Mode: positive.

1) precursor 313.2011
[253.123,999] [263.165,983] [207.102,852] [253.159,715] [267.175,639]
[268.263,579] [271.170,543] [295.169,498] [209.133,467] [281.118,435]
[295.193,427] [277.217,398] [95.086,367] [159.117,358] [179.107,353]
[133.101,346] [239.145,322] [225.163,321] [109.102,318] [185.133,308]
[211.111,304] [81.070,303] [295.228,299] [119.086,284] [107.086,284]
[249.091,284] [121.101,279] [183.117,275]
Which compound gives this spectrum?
C17H29O5+; most likely C17H28O5 as [M+H]+. No structure assigned. RT 596 s.

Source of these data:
Source given for the study: environmental samples
Acquired on: Q Exactive
Preparation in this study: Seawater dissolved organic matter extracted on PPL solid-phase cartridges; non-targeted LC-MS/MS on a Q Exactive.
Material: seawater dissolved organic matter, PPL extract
Extract: PPL solid-phase extraction
Setting: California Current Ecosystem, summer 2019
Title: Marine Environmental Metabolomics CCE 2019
